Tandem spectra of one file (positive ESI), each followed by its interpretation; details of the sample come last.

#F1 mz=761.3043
above 20% of base peak at m/z 299.1394 [C17H19N2O3+], 475.1727 [C23H27N2O9+].
below 20% at m/z 212.1301, 225.1025 [C14H13N2O+], 239.1186 [C15H15N2O+], 241.1340 [C15H17N2O+], 271.1447 [C16H19N2O2+], 297.1237 [C17H17N2O3+], 298.1283 [C14H20NO6+], 584.2614 [C30H38N3O9+ loss of C9H7NO3].
-> C39H45N4O12+; most likely C39H44N4O12 as [M+H]+. No structure assigned. Confidence 0.72. RT 6.4 min.
Structure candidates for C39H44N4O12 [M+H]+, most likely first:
  Bilirubin glucuronide, C=CC1=C(C)C(=Cc2[nH]c(Cc3[nH]c(C=C4NC(=O)C(C)=C4C=C)c(C)c3CCC(=O)O)c(CCC(=O)OC3OC(C(=O)O)C(O)C(O)C3O)c2C)NC1=O: 27%
  mono(glucosyluronic acid)bilirubin, C=CC1=C(C)C(=Cc2[nH]c(Cc3[nH]c(C=C4NC(=O)C(C)=C4C=C)c(C)c3CCC(=O)OC3OC(C(=O)O)C(O)C(O)C3O)c(CCC(=O)O)c2C)NC1=O: 24%
  C=CC1=C(C)C(=Cc2[nH]c(Cc3[nH]c(C=C4NC(=O)C(C)=C4C=C)c(C)c3CCC(=O)OC3C(O)C(O)OC(C(=O)O)C3O)c(CCC(=O)O)c2C)NC1=O: 6%
  C=CC1=C(C)C(=Cc2[nH]c(Cc3[nH]c(C=C4NC(=O)C(C)=C4C=C)c(C)c3CCC(=O)O)c(CCC(=O)OC3C(O)C(O)OC(C(=O)O)C3O)c2C)NC1=O: 6%
  C=CC1=C(C)C(=Cc2[nH]c(Cc3[nH]c(C=C4NC(=O)C(C)=C4C=C)c(C)c3CCC(=O)O)c(CCC(=O)OC3C(O)OC(C(=O)O)C(O)C3O)c2C)NC1=O: 4%
  none of these: 33%

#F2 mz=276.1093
above 20% of base peak at m/z 126.0554 [C6H8NO2+ loss of C5H10O5], 138.0553 [C7H8NO2+ loss of C4H10O5], 144.0658 [C6H10NO3+ loss of C5H8O4], 168.0658 [C8H10NO3+ loss of C3H8O4].
below 20% at m/z 84.0445 [C4H6NO+ loss of C7H12O6], 84.0811 [C5H10N+ loss of C6H8O7], 86.0966 [C5H12N+ loss of C6H6O7], 96.0446 [C5H6NO+ loss of C6H12O6], 98.0604 [C5H8NO+ loss of C6H10O6], 186.0764 [C8H12NO4+ loss of C3H6O3].
-> [M+H-H2O]+ of C11H19NO8, probably N-Acetylmuramic Acid, CC(=O)NC1C(O)OC(CO)C(O)C1OC(C)C(=O)O. Confidence 0.74. RT 1.3 min.
Structure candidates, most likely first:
  N-Acetylmuramic Acid, CC(=O)NC1C(O)OC(CO)C(O)C1OC(C)C(=O)O as [M+H-H2O]+: 74%
  CC(O)=NC1C2OCC(O2)C(O)C1OC(C)C(=O)O as [M+H]+: 13%
  none of these: 13%

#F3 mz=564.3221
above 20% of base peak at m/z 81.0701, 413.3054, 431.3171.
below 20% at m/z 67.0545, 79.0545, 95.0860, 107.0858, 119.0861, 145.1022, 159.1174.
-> C27H50NO9S+; most likely C27H46O9S as [M+NH4]+. No structure assigned. RT 6.0 min.

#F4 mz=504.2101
above 20% of base peak at m/z 197.0814 [C10H13O4+], 293.1388 [C16H21O5+].
below 20% at m/z 84.0445, 86.0965, 110.0716, 151.0759 [C9H11O2+], 153.0551 [C8H9O3+], 154.0630 [C8H10O3+•], 169.0862 [C9H13O3+], 182.0578.
-> C22H34NO12+; most likely C22H30O12 as [M+NH4]+. No structure assigned. A better scan would help confirm this. Confidence 0.88. RT 4.5 min.

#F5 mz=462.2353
above 20% of base peak at m/z 247.1332 [C15H19O3+], 265.1440 [C15H21O4+ loss of C6H15NO6].
below 20% at m/z 70.0654, 72.0810, 84.0809, 86.0966, 95.0494 [C6H7O+], 119.0859 [C9H11+], 135.0809 [C9H11O+], 175.0760 [C11H11O2+].
-> Tentatively dihydrophaseic acid 4-O-glucoside, CC(C=CC1(O)C2(C)COC1(C)CC(OC1OC(CO)C(O)C(O)C1O)C2)=CC(=O)O or a related isomer (C21H32O10, [M+NH4]+). Confidence 0.60. RT 3.4 min.
Structure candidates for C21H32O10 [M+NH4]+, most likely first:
  dihydrophaseic acid 4-O-glucoside, CC(C=CC1(O)C2(C)COC1(C)CC(OC1OC(CO)C(O)C(O)C1O)C2)=CC(=O)O: 60%
  CC1C2(OC3OC(CO)C(O)C(O)C3O)CC34CC(=O)OC3(CC(O)C4C)C1(C)CO2: 7%
  CC(C=CC1(O)C2(C)COC1(C)CC(O)C2)=CC(=O)OC1OC(CO)C(O)C(O)C1O: 6%
  none of these: 27%

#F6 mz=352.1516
above 20% of base peak at m/z 84.0810 [C5H10N+], 154.0504 [C7H8NO3+ loss of C9H14N2O3], 182.0454 [C8H8NO4+ loss of C8H14N2O2], 247.1082 [C13H15N2O3+ loss of C3H7NO3], 272.0639.
below 20% at m/z 70.0653 [C4H8N+], 162.0552 [C9H8NO2+ loss of C7H14N2O4], 216.0751, 310.1423, 352.1523 [C16H22N3O6+ (precursor)].
-> C16H22N3O6+; most likely C16H21N3O6 as [M+H]+. No structure assigned. Confidence 0.87. RT 4.5 min.

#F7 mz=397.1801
above 20% of base peak at m/z 234.1494 [C14H20NO2+ loss of C5H9NO3S].
below 20% at m/z 84.0810 [C5H10N+], 107.0860 [C8H11+], 148.0760 [C9H10NO+], 150.0920 [C9H12NO+], 176.1075 [C11H14NO+], 188.1073 [C12H14NO+], 192.1378 [C12H18NO+], 216.1387 [C14H18NO+ loss of C5H11NO4S], 234.1728.
-> Best ion formula, uncertain: C19H29N2O5S+. Confidence 0.56. RT 5.3 min.

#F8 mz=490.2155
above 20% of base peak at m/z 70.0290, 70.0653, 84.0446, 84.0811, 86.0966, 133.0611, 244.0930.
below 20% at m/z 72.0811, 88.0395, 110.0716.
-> Low-mass fragments fit 110.0716 C5H8N3+, 88.0395 C3H6NO2+, 86.0966 C5H12N+, 84.0811 C5H10N+, 84.0446 C4H6NO+, 72.0811 C4H10N+, 70.0653 C4H8N+, 70.0290 C3H4NO+. Tentative formulas, best first: C19H32N5O10+ (97% of fragment height). RT 3.0 min.

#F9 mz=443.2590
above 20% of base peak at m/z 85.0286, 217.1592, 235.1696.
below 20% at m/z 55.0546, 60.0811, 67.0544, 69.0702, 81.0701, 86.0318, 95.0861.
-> Tentative formulas, best first: C30H35O3+ (78% of fragment height); C22H39N2O5S+ (82% of fragment height). Assuming C30H35O3+: fragments: 235.1696 C15H23O2+, 217.1592 C15H21O+, 95.0861 C7H11+, 85.0286 C4H5O2+, 81.0701 C6H9+, 69.0702 C5H9+, 67.0544 C5H7+, 55.0546 C4H7+. RT 5.9 min.

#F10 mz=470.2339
above 20% of base peak at m/z 84.0809 [C5H10N+], 130.0500 [C5H8NO3+], 162.0221 [C5H8NO3S+], 234.1301, 236.1474 [C14H22NS+], 339.1749 [C17H27N2O3S+ loss of C5H9NO3], 341.1894 [C17H29N2O3S+ loss of C5H7NO3], 365.1910 [C19H29N2O3S+ loss of C3H7NO3], 452.2182, 470.2302 [C22H36N3O6S+ (precursor)].
-> Best ion formula, uncertain: C22H36N3O6S+. Confidence 0.69. RT 5.3 min.

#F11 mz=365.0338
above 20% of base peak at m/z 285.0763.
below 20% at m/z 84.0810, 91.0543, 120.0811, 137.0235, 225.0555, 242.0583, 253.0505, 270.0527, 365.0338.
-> Neutral losses: SO3 to 285.0763. Low-mass fragments fit 84.0810 C5H10N+. RT 4.5 min.

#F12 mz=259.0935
above 20% of base peak at m/z 84.0446 [C4H6NO+ loss of C6H9NO5], 84.0810 [C5H10N+ loss of C5H5NO6], 130.0503 [C5H8NO3+ loss of C5H7NO3].
below 20% at m/z 70.0653 [C4H8N+ loss of C6H7NO6], 82.0653 [C5H8N+ loss of C5H7NO6], 102.0551 [C4H8NO2+ loss of C6H7NO4], 116.0709 [C5H10NO2+ loss of C5H5NO4], 148.0609 [C5H10NO4+ loss of C5H5NO2], 195.0769 [C9H11N2O3+ loss of CH2O2 + H2O], 241.0833 [C10H13N2O5+ loss of H2O].
-> Tentatively Glu-glu, NC(CCC(=O)O)C(=O)NC(CCC(=O)O)C(=O)O or a related isomer (C10H16N2O7, [M+H-H2O]+). Class: Carboxylic acids and derivatives. Confidence 0.50. RT 1.4 min.
Structure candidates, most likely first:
  Glu-glu, NC(CCC(=O)O)C(=O)NC(CCC(=O)O)C(=O)O as [M+H-H2O]+: 50%
  PyroGlu-Glu, O=C(O)CCC(NC(=O)C1CCC(=O)N1)C(=O)O as [M+H]+: 17%
  .gamma.-Glutamyl-L-glutamic Acid, NC(CCC(=O)NC(CCC(=O)O)C(=O)O)C(=O)O as [M+H-H2O]+: 8%
  none of these: 25%

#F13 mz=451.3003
above 20% of base peak at m/z 58.9954 [C2H3S+], 69.0701 [C5H9+], 76.0217 [C2H6NS+], 79.0544 [C6H7+], 81.0701 [C6H9+], 93.0701 [C7H9+], 95.0856 [C7H11+], 116.0168 [C4H6NOS+], 162.0224 [C5H8NO3S+], 179.0491.
-> C25H43N2O3S+; most likely C25H42N2O3S as [M+H]+. No structure assigned. Class: Carboxylic acids and derivatives. Confidence 0.78. RT 6.7 min.
Structure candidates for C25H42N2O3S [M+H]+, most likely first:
  S-[(2E,6E,10E)-geranylgeranyl]-cysteinylglycine, CC(C)=CCCC(C)=CCCC(C)=CCCC(C)=CCSCC(N)C(=O)NCC(=O)O: 47%
  none of these: 53%

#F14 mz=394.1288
above 20% of base peak at m/z 56.0499 [C3H6N+], 70.0290 [C3H4NO+], 84.0446 [C4H6NO+], 84.0811 [C5H10N+], 102.0552 [C4H8NO2+], 104.0532 [C4H10NS+], 136.0762 [C8H10NO+], 150.0589 [C5H12NO2S+], 217.0818 [C8H13N2O5+ loss of C6H11NO3S], 245.0771 [C9H13N2O6+ loss of C5H11NO2S].
-> Tentatively Asp-Glu-Met, CSCCC(NC(=O)C(CCC(=O)O)NC(=O)C(N)CC(=O)O)C(=O)O or a related isomer (C14H23N3O8S, [M+H]+). Confidence 0.51. RT 1.5 min.
Structure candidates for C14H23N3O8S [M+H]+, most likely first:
  Asp-Glu-Met, CSCCC(NC(=O)C(CCC(=O)O)NC(=O)C(N)CC(=O)O)C(=O)O: 13%
  none of these: 87%

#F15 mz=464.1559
above 20% of base peak at m/z 137.0600 [C8H9O2+], 271.0970 [C16H15O4+ loss of C6H11NO6].
below 20% at m/z 93.0702 [C7H9+], 95.0860 [C7H11+], 105.0702 [C8H9+], 107.0858 [C8H11+], 123.0442 [C7H7O2+], 126.0225, 161.0597 [C10H9O2+], 271.0616 [C15H11O5+ loss of C7H15NO5].
-> Best ion formula, uncertain: C22H26NO10+. Confidence 0.55. RT 5.0 min.

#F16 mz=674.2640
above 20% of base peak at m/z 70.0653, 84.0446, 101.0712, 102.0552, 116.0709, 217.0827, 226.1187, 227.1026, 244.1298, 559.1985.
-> Low-mass fragments fit 116.0709 C5H10NO2+, 102.0552 C4H8NO2+, 101.0712 C4H9N2O+, 84.0446 C4H6NO+, 70.0653 C4H8N+. RT 1.4 min.

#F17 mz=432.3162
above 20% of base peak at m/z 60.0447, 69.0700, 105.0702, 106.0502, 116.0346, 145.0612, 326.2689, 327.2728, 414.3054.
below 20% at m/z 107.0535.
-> C22H43N2O6+; most likely C22H42N2O6 as [M+H]+. No structure assigned. Class: Carboxylic acids and derivatives. The selected precursor is its M+1 isotope peak. Confidence 0.85. RT 7.6 min.

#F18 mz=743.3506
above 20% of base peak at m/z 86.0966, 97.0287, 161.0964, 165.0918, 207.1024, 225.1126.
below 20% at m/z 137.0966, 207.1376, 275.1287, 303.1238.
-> Low-mass fragments fit 165.0918 C10H13O2+, 137.0966 C9H13O+, 97.0287 C5H5O2+, 86.0966 C5H12N+. RT 4.8 min.

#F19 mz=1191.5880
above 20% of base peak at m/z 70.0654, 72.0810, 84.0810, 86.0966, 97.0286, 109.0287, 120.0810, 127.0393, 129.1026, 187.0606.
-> Low-mass fragments fit 129.1026 C6H13N2O+, 127.0393 C6H7O3+, 120.0810 C8H10N+, 109.0287 C6H5O2+, 97.0286 C5H5O2+, 86.0966 C5H12N+, 84.0810 C5H10N+, 72.0810 C4H10N+, 70.0654 C4H8N+. RT 4.9 min.

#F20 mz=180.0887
above 20% of base peak at m/z 180.0883 [C7H10N5O+ (precursor)].
below 20% at m/z 71.0605 [C3H7N2+ loss of C4H3N3O], 110.0351 [C4H4N3O+ loss of C3H6N2], 128.0458, 135.0305 [C5H3N4O+ loss of C2H7N], 137.0825 [C6H9N4+ loss of HNCO], 153.0408, 162.0777 [C7H8N5+ loss of H2O], 162.0918, 165.0649.
-> Tentatively CN(C)c1nc2nc[nH]c2c(=O)[nH]1 (C7H9N5O, [M+H]+). Confidence 0.63. RT 1.2 min.
Structure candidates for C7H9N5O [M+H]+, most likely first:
  CN(C)c1nc2nc[nH]c2c(=O)[nH]1: 63%
  none of these: 37%

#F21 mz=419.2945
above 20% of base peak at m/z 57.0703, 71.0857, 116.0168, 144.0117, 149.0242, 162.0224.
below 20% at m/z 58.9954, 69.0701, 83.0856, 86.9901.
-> Tentative formulas, best first: C21H43N2O4S+ (91% of fragment height). If right, neutral C21H42N2O4S, [M+H]+. Assuming C21H43N2O4S+: peaks explained: 162.0224 C5H8NO3S+, 149.0242 C8H5O3+, 144.0117 C5H6NO2S+, 116.0168 C4H6NOS+, 86.9901 C3H3OS+, 83.0856 C6H11+, 71.0857 C5H11+, 69.0701 C5H9+, 58.9954 C2H3S+, 57.0703 C4H9+. RT 6.4 min.

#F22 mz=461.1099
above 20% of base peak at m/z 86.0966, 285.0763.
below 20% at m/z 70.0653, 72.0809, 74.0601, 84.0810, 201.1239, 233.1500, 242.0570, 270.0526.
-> Neutral losses: C6H8O6 to 285.0763. Low-mass fragments fit 86.0966 C5H12N+, 74.0601 C3H8NO+, 72.0809 C4H10N+. RT 3.7 min.

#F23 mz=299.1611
above 20% of base peak at m/z 70.0654 [C4H8N+], 86.0966 [C5H12N+], 116.0709 [C5H10NO2+ loss of C9H13NO3].
below 20% at m/z 69.0701, 156.1025 [C8H14NO2+ loss of C6H9NO3].
-> Tentatively CCC(C)C(NC(=O)C1CO1)C(=O)N1CCCC1C(=O)O or a related isomer (C14H22N2O5, [M+H]+). Confidence 0.51. RT 4.7 min.
Structure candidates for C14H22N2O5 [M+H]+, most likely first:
  CCC(C)C(NC(=O)C1CO1)C(=O)N1CCCC1C(=O)O: 17%
  CCC(C)C(NC(=O)C(C)=O)C(=O)N1CCCC1C(=O)O (in silico): 3%
  none of these: 80%

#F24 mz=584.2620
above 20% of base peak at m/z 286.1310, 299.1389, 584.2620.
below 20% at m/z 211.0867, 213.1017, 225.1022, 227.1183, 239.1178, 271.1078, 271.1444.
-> Tentative formulas, best first: C30H38N3O9+ (93% of fragment height). RT 9.0 min.

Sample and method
Source: Mus musculus
Mass spectrometer: Q Exactive
Study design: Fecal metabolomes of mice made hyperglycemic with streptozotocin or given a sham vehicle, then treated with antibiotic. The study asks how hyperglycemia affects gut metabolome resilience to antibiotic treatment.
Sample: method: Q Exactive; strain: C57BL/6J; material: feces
Data set: Hyperglycemic Gut Antibiotic Resilience
